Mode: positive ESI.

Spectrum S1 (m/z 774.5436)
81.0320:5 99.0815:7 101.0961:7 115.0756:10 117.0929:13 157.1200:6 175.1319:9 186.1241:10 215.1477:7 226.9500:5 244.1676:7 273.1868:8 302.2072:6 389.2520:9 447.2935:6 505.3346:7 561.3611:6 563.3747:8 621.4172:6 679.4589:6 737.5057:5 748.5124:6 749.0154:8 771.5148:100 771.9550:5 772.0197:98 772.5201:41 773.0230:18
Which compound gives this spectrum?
By mass alone: 115.0756 C6H11O2+, 101.0961 C6H13O+. Formula: undetermined. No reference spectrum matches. Retention time: 518 s.

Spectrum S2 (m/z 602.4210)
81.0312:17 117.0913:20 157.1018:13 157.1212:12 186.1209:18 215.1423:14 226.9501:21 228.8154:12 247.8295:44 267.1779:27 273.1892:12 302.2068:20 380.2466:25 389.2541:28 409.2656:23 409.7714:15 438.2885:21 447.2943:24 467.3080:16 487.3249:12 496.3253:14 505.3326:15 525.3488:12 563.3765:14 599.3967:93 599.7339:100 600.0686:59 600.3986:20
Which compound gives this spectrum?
By mass alone: 157.1018 C12H13+, 117.0913 C6H13O2+. Formula: undetermined. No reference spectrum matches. Retention time: 562 s.

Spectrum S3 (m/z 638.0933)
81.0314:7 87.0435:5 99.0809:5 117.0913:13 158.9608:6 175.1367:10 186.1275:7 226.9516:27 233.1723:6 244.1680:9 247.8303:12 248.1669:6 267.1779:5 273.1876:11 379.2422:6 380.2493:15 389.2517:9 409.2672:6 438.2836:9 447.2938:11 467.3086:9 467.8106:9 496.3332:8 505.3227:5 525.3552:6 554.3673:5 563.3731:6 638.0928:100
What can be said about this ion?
By mass alone: 117.0913 C6H13O2+, 99.0809 C6H11O+, 87.0435 C4H7O2+. Formula: undetermined. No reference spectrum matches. Retention time: 585 s.

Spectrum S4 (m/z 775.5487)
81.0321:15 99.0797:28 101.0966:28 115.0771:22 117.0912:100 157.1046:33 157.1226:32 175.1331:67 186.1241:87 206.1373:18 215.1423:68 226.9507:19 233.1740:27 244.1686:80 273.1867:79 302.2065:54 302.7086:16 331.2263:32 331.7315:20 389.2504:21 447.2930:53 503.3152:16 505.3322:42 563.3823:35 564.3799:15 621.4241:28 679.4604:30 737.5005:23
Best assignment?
By mass alone: 157.1226 C9H17O2+, 117.0912 C6H13O2+, 101.0966 C6H13O+. Formula: undetermined. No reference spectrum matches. Retention time: 514 s.

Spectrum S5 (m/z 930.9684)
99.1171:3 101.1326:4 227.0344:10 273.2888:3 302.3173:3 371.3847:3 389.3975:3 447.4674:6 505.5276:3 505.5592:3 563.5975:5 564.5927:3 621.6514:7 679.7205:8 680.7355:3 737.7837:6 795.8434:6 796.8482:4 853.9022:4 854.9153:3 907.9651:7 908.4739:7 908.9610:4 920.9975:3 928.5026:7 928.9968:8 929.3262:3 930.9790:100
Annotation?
By mass alone: 101.1326 C7H17+, 99.1171 C7H15+. Formula: undetermined. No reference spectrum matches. Retention time: 577 s.

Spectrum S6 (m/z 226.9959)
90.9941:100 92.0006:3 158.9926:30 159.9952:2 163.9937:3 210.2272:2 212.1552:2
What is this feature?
Ranked ion formulas (unconfirmed): C5H8O8P+, score 0.13. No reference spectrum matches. Retention time: 578 s.

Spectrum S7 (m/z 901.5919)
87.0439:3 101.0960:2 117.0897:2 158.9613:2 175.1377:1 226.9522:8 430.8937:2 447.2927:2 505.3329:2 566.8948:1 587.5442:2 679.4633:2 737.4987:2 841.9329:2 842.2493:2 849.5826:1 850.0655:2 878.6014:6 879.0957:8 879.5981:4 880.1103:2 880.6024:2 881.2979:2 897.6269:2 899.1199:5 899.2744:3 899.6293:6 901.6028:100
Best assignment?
By mass alone: 101.0960 C6H13O+, 87.0439 C4H7O2+. Formula: undetermined. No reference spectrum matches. Retention time: 568 s.

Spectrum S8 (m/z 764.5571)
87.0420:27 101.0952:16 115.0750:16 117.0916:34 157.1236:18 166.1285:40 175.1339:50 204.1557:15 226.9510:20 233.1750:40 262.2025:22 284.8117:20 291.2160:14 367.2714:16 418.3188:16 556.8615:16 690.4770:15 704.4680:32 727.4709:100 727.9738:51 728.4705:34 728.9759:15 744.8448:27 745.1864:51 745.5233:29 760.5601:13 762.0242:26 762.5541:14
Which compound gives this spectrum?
Ion formula probably C44H79NO7P+. A better scan would help confirm this. Retention time: 516 s.

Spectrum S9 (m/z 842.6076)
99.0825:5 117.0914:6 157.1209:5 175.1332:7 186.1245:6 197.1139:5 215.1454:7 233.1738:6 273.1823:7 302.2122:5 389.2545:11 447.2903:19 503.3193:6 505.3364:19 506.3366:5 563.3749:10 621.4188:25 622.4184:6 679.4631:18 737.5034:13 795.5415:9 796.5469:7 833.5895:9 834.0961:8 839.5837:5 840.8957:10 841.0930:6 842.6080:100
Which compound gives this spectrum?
By mass alone: 117.0914 C6H13O2+. Formula: undetermined. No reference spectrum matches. Retention time: 535 s.

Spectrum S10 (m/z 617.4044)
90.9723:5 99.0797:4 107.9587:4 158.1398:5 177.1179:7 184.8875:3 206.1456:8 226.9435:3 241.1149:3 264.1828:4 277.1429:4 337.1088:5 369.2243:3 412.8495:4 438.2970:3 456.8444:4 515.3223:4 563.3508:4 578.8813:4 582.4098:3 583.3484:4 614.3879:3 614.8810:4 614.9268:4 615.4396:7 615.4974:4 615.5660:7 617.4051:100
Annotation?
Ion formula probably C36H57O8+. A better scan would help confirm this. Retention time: 509 s.

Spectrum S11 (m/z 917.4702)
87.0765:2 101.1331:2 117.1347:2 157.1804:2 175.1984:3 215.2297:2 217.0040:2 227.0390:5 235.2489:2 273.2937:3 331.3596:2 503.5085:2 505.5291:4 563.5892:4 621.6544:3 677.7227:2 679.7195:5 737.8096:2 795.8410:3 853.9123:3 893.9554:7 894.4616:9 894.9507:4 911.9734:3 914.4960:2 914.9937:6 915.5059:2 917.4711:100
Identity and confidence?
By mass alone: 101.1331 C7H17+. Formula: undetermined. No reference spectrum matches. Retention time: 571 s.

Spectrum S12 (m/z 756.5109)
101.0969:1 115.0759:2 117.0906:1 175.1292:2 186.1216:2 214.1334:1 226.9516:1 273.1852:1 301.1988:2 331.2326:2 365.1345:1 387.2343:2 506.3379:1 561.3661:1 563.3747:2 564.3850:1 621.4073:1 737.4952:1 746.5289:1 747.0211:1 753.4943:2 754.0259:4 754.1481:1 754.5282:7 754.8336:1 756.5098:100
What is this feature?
By mass alone: 115.0759 C6H11O2+, 101.0969 C6H13O+. Formula: undetermined. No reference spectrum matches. Retention time: 508 s.

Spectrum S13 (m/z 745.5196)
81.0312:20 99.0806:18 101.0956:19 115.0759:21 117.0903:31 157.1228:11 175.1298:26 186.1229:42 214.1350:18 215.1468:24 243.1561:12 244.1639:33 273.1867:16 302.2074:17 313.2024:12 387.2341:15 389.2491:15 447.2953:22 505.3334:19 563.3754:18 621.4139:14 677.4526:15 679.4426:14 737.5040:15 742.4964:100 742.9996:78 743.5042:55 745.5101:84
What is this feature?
By mass alone: 157.1228 C9H17O2+, 115.0759 C6H11O2+, 99.0806 C6H11O+. Formula: undetermined. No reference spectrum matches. Retention time: 507 s.

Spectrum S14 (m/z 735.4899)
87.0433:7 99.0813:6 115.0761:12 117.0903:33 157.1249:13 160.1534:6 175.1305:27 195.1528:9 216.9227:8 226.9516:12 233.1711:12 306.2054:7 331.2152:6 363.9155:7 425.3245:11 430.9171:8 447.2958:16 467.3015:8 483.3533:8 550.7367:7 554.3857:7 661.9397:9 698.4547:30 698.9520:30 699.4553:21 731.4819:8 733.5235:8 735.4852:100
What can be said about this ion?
By mass alone: 115.0761 C6H11O2+, 87.0433 C4H7O2+. Formula: undetermined. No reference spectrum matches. Retention time: 507 s.

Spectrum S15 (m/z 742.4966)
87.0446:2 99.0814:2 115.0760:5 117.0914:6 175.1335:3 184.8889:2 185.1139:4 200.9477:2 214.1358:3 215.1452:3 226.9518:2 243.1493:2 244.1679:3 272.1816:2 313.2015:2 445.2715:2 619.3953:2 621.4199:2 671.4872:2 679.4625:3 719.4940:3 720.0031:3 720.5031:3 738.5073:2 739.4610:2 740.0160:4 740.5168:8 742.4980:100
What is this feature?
By mass alone: 117.0914 C6H13O2+, 115.0760 C6H11O2+, 87.0446 C4H7O2+. Formula: undetermined. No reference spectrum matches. Retention time: 509 s.

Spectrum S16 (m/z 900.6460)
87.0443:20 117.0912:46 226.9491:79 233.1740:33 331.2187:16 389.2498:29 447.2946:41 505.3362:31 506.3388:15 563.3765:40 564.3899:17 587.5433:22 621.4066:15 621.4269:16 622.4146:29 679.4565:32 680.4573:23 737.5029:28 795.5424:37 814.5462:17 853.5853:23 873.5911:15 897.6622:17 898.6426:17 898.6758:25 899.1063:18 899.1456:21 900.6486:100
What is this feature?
By mass alone: 117.0912 C6H13O2+, 87.0443 C4H7O2+. Formula: undetermined. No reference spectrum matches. Retention time: 556 s.

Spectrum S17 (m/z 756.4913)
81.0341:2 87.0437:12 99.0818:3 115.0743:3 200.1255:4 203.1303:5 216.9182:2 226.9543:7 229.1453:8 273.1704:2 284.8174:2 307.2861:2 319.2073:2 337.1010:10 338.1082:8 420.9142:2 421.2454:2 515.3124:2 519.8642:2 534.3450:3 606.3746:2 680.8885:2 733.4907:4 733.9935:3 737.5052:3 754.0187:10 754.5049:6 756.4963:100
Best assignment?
By mass alone: 87.0437 C4H7O2+, 81.0341 C5H5O+. Formula: undetermined. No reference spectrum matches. Retention time: 522 s.

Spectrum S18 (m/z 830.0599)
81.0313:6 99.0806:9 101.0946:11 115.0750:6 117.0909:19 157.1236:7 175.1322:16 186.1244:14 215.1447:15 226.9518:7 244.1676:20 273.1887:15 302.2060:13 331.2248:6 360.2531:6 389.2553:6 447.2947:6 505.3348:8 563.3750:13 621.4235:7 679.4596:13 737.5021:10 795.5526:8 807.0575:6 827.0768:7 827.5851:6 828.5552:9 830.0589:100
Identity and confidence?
By mass alone: 99.0806 C6H11O+. Formula: undetermined. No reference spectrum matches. Retention time: 538 s.

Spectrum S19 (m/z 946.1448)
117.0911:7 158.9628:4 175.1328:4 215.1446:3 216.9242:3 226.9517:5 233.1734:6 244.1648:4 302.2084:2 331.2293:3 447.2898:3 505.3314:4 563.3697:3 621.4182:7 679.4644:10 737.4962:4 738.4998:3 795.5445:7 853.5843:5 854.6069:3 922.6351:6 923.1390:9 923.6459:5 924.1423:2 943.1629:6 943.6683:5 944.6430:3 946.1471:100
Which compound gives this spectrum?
By mass alone: 117.0911 C6H13O2+. Formula: undetermined. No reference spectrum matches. Retention time: 584 s.

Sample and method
Source: Homo sapiens
Instrument: maXis
Material: feces
Dataset: Danone fermentation study
